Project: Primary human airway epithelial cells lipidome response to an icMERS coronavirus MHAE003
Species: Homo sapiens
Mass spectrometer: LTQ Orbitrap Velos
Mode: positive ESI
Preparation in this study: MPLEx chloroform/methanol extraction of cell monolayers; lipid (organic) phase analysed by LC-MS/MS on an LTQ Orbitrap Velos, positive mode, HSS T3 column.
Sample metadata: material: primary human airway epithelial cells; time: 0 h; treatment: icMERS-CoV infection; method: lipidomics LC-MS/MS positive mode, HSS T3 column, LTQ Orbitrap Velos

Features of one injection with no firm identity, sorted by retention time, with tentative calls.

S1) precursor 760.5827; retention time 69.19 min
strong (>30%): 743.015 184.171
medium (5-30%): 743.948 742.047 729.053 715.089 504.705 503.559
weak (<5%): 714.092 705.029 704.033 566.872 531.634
Tentative composition C42H83NO8P+. Class: Glycerophospholipids.

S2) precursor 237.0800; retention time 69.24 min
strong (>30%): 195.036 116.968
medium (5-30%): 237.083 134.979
Likely calcium adduct ion: CaC8H21O3S+.

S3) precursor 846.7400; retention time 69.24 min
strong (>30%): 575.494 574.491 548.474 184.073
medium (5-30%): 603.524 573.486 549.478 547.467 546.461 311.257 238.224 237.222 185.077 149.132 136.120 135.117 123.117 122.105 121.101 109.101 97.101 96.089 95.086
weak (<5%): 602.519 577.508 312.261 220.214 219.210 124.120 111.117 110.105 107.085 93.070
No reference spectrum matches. No confident formula. Small ions: 135.117 C10H15+, 121.101 C9H13+, 109.101 C8H13+, 97.101 C7H13+, 95.086 C7H11+.

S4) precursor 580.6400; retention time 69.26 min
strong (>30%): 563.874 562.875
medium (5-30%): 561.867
Likely inorganic or metal-containing ion. A better scan would help confirm this.

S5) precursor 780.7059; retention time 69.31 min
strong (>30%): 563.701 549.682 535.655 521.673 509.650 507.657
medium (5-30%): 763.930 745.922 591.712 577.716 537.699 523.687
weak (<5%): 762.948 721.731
Composition C48H94NO6+; not identified further. A better scan would help confirm this.

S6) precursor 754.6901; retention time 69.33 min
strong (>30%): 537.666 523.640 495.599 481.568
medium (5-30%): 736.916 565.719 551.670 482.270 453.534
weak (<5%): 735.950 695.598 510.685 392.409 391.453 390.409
Tentative composition C46H92NO6+.

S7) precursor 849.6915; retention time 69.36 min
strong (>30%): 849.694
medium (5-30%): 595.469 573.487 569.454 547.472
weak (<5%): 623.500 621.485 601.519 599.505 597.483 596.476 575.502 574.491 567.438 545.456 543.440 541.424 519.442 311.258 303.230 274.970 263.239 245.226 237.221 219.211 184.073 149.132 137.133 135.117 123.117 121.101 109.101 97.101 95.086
Fragment formulas: 121.101 C9H13+, 95.086 C7H11+. Tentative composition C53H94NaO6+.

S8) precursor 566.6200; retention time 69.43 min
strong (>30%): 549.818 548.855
Likely inorganic or metal-containing ion. A better scan would help confirm this.

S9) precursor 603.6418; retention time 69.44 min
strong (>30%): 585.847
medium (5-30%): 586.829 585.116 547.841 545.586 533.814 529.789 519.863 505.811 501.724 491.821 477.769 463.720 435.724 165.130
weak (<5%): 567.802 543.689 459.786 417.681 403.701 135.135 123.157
Tentative composition C42H83O+. A better scan would help confirm this.

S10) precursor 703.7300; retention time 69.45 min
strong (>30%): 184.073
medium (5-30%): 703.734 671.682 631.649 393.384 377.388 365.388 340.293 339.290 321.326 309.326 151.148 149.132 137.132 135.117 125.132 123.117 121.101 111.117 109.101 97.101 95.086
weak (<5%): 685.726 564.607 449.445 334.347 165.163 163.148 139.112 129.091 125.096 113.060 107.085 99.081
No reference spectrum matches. No confident formula. Small ions: 123.117 C9H15+, 111.117 C8H15+, 109.101 C8H13+, 97.101 C7H13+, 95.086 C7H11+.

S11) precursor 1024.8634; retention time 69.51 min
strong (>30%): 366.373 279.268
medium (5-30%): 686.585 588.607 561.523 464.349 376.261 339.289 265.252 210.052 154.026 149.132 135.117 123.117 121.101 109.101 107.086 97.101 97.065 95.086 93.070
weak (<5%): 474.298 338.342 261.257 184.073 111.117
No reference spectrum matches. No confident formula. Small ions: 135.117 C10H15+, 121.101 C9H13+, 109.101 C8H13+, 97.101 C7H13+, 95.086 C7H11+.

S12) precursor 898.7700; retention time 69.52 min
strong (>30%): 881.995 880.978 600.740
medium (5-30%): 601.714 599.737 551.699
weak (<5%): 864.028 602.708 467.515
Tentative composition C57H102NO6+. What was isolated is the M+2 isotope of that ion.

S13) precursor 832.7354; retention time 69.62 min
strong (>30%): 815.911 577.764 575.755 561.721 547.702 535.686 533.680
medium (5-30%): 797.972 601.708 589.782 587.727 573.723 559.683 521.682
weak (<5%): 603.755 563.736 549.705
Composition C52H98NO6+; not identified further. A better scan would help confirm this. Much of the strong signal is not assigned to this ion.

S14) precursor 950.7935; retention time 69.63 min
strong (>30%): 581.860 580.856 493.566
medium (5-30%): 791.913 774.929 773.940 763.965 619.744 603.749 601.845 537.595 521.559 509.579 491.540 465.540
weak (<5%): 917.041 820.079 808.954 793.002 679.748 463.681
Tentative composition C57H108NO9+. A better scan would help confirm this. Much of the strong signal is not assigned to this ion.

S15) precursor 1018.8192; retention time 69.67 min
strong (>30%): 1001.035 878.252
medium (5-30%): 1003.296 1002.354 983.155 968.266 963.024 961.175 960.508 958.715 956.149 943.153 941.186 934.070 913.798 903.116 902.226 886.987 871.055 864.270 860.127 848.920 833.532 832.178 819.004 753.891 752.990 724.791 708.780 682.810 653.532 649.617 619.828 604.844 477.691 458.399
Tentative composition C61H113NO8P+.

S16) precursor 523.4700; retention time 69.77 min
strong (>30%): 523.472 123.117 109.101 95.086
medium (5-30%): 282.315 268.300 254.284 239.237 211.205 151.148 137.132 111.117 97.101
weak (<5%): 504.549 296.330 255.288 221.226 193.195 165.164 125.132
Tentative composition C33H63O4+.
